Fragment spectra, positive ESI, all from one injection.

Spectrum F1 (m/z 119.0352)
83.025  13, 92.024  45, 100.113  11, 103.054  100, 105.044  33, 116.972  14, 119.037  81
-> Neutral losses: HCN to 92.024. RT = 0.7 min

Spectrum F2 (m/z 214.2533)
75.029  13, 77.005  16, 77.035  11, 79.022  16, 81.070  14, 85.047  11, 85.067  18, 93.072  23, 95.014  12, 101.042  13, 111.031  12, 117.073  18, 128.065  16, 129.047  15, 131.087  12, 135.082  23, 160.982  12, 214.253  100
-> Ion formula probably C14H32N+. Much of the strong signal is not assigned to this ion. RT = 3.1 min

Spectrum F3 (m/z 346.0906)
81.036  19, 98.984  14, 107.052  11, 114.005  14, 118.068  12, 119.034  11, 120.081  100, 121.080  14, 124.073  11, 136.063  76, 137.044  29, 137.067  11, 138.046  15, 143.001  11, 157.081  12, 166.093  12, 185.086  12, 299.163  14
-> Fragments with one fitting formula: 120.081 C8H10N+. RT = 0.8 min

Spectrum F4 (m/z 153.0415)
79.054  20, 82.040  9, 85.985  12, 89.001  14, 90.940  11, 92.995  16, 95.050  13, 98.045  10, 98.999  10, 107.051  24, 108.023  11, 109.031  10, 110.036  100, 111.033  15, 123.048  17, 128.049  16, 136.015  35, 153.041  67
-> Ion C5H5N4O2+, likely [M+H]+ of C5H4N4O2; structure open. RT = 0.9 min

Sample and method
Organism: Mus musculus
Mass spectrometer: maXis
Material: heart tissue
Health: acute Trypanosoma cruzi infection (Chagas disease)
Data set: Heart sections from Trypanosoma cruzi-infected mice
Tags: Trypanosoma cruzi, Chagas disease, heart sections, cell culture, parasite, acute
